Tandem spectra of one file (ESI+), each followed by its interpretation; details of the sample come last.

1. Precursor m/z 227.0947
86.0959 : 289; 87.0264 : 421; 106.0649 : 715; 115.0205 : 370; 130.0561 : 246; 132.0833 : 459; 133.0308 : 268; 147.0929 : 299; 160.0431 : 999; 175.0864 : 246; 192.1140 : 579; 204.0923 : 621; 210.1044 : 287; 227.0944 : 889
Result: By mass alone: 106.0649 C7H8N+, 86.0959 C5H12N+. Retention time: 129 s.

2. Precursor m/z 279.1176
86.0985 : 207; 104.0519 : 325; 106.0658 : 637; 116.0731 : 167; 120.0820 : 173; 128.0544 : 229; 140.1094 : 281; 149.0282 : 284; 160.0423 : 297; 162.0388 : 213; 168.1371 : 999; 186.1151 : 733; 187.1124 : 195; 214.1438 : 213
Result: By mass alone: 106.0658 C7H8N+. Retention time: 129 s.

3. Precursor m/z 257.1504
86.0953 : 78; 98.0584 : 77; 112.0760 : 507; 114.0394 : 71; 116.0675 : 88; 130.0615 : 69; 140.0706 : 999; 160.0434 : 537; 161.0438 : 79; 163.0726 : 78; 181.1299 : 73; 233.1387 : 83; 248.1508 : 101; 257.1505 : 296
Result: Ion formula probably C12H21N2O4+. Retention time: 129 s.
Peak assignments: m/z 112.0760 C6H10NO+ | m/z 140.0706 C7H10NO2+ | m/z 257.1505 C12H21N2O4+ precursor

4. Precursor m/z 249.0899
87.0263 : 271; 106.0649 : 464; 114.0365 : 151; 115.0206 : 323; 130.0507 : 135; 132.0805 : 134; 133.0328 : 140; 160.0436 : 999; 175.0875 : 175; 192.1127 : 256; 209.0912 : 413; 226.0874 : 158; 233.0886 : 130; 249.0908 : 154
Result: By mass alone: 132.0805 C9H10N+, 130.0507 C5H8NO3+, 106.0649 C7H8N+. Retention time: 130 s.

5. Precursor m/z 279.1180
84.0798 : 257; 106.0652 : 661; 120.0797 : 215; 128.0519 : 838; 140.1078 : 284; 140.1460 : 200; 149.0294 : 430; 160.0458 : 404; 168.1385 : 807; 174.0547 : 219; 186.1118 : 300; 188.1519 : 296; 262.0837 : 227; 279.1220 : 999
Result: By mass alone: 140.1078 C8H14NO+, 106.0652 C7H8N+, 84.0798 C5H10N+. Retention time: 130 s.

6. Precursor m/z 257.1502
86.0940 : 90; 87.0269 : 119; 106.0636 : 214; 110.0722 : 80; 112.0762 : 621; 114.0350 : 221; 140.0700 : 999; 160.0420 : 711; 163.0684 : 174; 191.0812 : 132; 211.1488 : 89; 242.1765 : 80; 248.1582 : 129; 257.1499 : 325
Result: Ion formula probably C12H21N2O4+. Retention time: 130 s.
Peak assignments: m/z 112.0762 C6H10NO+ | m/z 140.0700 C7H10NO2+ | m/z 191.0812 C10H11N2O2+ loss of C2H10O2 | m/z 257.1499 C12H21N2O4+ precursor

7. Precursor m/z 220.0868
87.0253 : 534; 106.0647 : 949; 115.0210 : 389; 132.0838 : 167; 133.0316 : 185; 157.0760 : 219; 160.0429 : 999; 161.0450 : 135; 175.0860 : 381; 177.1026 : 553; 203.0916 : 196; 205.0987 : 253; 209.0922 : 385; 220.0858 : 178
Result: By mass alone: 106.0647 C7H8N+. Retention time: 131 s.

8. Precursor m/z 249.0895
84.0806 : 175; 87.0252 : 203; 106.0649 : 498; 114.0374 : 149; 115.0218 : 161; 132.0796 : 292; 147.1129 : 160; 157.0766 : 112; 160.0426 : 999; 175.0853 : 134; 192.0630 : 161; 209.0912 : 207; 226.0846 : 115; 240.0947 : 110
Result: By mass alone: 147.1129 C6H15N2O2+, 106.0649 C7H8N+, 84.0806 C5H10N+. Retention time: 131 s.

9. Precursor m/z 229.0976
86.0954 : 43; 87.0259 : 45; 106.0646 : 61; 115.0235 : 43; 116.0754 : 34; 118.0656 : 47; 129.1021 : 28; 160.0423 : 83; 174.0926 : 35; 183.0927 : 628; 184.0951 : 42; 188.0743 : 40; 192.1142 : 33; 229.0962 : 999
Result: Tentatively CC1=NC(C(=O)O)Cc2c1[nH]c1ccccc21 (C13H12N2O2, [M+H]+). This scan alone may not settle the call. Retention time: 133 s.
Chance of each structure for C13H12N2O2 [M+H]+: CC1=NC(C(=O)O)Cc2c1[nH]c1ccccc21: 0.56 | none of these: 0.44
Peak assignments: m/z 106.0646 C7H8N+ | m/z 118.0656 C8H8N+ | m/z 183.0927 C12H11N2+ loss of CH2O2 | m/z 229.0962 C13H13N2O2+ precursor

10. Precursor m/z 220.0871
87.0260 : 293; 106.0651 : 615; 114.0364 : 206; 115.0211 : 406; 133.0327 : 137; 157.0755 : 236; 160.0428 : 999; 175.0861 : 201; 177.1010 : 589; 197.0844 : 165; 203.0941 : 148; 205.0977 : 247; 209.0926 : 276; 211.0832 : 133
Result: By mass alone: 106.0651 C7H8N+. Retention time: 134 s.

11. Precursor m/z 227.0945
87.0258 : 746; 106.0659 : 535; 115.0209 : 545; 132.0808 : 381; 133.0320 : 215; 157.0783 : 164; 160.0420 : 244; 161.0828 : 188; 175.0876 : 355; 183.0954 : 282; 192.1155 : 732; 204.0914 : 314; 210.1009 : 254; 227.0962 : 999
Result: By mass alone: 132.0808 C9H10N+, 106.0659 C7H8N+. Retention time: 135 s.

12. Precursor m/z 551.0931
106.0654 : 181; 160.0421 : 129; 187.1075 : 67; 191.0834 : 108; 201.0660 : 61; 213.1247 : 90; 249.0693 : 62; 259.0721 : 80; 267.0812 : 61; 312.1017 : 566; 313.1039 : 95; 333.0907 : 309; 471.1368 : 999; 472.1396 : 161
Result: Mass differences fit SO3 to 471.1368. By mass alone: 106.0654 C7H8N+. Retention time: 135 s.

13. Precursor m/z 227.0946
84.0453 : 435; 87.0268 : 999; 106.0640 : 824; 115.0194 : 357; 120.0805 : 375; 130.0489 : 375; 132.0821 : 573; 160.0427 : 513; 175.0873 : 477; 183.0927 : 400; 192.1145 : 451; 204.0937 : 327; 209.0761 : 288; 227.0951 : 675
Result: By mass alone: 120.0805 C8H10N+, 84.0453 C4H6NO+. Retention time: 136 s.

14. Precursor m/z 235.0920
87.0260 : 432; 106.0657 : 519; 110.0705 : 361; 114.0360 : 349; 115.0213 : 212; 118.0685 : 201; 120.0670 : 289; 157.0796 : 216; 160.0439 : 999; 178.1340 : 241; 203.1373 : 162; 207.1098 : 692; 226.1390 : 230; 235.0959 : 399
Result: By mass alone: 110.0705 C5H8N3+, 106.0657 C7H8N+. Retention time: 137 s.

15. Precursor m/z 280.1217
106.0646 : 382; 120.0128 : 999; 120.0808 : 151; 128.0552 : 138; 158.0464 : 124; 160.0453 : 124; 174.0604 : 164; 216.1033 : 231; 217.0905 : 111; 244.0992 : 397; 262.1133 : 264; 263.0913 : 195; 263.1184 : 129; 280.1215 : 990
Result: Ion formula probably C11H22NO5S+. This scan alone may not settle the call. Retention time: 138 s.

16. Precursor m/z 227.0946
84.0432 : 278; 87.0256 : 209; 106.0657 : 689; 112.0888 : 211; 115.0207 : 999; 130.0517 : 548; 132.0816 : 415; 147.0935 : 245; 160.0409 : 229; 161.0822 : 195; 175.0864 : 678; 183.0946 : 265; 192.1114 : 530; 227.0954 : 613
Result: By mass alone: 132.0816 C9H10N+, 106.0657 C7H8N+. Retention time: 138 s.

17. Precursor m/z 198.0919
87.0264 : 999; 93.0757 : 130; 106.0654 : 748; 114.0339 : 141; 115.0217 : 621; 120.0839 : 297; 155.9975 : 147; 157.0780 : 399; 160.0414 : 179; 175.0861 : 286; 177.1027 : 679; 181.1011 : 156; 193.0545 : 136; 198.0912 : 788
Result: By mass alone: 106.0654 C7H8N+. Retention time: 138 s.

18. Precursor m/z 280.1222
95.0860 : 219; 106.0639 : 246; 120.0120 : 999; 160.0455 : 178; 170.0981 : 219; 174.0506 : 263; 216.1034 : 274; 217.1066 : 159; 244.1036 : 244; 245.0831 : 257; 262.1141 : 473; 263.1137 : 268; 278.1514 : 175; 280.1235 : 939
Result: By mass alone: 95.0860 C7H11+. Retention time: 139 s.

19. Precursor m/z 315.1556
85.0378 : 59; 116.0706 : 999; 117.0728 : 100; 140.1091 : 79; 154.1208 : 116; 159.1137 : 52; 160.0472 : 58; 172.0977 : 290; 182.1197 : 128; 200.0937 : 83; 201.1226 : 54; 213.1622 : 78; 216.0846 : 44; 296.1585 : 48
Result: Ion formula probably C14H23N2O6+. Likely class: Carboxylic acids and derivatives. Retention time: 139 s.
Peak assignments: m/z 116.0706 C5H10NO2+ | m/z 159.1137 C7H15N2O2+ | m/z 172.0977 C8H14NO3+ | m/z 201.1226 C9H17N2O3+

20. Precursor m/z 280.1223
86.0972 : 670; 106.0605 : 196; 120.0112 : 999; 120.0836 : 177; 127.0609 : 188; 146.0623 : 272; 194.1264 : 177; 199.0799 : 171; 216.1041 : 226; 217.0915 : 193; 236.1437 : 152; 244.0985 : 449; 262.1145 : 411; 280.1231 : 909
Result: Ion formula probably C11H22NO5S+. This scan alone may not settle the call. Retention time: 140 s.

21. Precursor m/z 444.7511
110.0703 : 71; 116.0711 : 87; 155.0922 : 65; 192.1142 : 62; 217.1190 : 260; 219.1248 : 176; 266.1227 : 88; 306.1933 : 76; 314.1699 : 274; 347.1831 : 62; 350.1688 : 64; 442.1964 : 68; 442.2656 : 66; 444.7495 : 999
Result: By mass alone: 155.0922 C6H11N4O+, 116.0711 C5H10NO2+. Retention time: 141 s.

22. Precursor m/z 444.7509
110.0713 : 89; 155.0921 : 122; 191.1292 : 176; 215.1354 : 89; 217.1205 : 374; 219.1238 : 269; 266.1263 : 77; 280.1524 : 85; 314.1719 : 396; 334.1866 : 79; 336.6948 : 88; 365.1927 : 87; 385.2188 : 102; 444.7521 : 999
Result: By mass alone: 155.0921 C6H11N4O+. Retention time: 143 s.

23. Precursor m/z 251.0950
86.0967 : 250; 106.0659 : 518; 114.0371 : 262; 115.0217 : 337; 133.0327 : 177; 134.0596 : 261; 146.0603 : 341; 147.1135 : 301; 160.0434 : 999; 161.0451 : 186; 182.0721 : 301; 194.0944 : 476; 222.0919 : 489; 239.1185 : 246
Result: Ranked ion formulas (unconfirmed): C12H16N2O2P+, score 0.12. By mass alone: 106.0659 C7H8N+, 86.0967 C5H12N+. Retention time: 143 s.

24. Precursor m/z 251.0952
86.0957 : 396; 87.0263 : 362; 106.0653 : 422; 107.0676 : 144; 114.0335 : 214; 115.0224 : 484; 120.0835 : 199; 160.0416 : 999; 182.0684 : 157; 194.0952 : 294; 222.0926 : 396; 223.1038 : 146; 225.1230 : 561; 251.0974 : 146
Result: By mass alone: 106.0653 C7H8N+, 86.0957 C5H12N+. Retention time: 145 s.

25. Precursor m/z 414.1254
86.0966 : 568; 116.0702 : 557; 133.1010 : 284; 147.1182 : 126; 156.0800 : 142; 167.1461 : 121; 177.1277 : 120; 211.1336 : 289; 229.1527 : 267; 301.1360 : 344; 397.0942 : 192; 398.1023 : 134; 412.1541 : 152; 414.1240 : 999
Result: By mass alone: 156.0800 C11H10N+, 133.1010 C10H13+, 116.0702 C5H10NO2+, 86.0966 C5H12N+. Retention time: 145 s.

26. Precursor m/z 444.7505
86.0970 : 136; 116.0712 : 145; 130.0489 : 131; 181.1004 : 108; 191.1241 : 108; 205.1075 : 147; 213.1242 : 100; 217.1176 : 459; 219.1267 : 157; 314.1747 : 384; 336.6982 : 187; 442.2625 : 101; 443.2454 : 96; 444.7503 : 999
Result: By mass alone: 130.0489 C5H8NO3+, 116.0712 C5H10NO2+, 86.0970 C5H12N+. Retention time: 145 s.

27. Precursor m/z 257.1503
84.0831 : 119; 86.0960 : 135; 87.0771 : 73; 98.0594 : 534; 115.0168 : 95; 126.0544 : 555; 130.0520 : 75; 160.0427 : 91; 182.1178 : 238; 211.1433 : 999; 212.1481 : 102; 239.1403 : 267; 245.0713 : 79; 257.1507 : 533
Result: Ion C12H21N2O4+, likely [M+H]+ of C12H20N2O4; structure open. Likely class: Carboxylic acids and derivatives. Retention time: 146 s.
Chance of each structure for C12H20N2O4 [M+H]+: CCC(C)C(NC(=O)C1CCCN1C=O)C(=O)O (in silico): 0.09 | CCC(C)C(NC(=O)CN1CCCC1=O)C(=O)O: 0.07 | CCC(C)C(NC(=O)C1CCC(=O)N1C)C(=O)O: 0.05 | CC(C)CC(NC(=O)C1CCCN1C=O)C(=O)O (in silico): 0.03 | none of these: 0.76
Peak assignments: m/z 86.0960 C5H12N+ | m/z 98.0594 C5H8NO+ | m/z 126.0544 C6H8NO2+ | m/z 182.1178 C10H16NO2+ loss of C2H5NO2 | m/z 211.1433 C11H19N2O2+ loss of CH2O2 | m/z 239.1403 C12H19N2O3+ loss of H2O | m/z 257.1507 C12H21N2O4+ precursor

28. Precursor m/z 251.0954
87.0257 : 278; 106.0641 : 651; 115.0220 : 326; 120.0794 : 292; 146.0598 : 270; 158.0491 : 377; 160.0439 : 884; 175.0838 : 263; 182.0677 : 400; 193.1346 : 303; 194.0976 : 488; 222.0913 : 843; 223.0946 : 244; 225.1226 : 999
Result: No annotation. Retention time: 146 s.

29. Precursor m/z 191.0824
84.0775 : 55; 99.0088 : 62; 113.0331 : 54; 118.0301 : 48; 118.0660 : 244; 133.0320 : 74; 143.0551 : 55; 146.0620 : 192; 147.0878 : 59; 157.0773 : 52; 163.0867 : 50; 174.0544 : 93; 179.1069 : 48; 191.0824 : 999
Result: Ion formula probably C10H11N2O2+. This ion alone may not settle the call. Retention time: 147 s.

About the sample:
Source: Mus musculus
Acquired on: maXis
Preparation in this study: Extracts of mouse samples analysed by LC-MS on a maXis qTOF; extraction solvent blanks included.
Project: Steatohepatitis progresses to cancer via immunosuppression of HCC
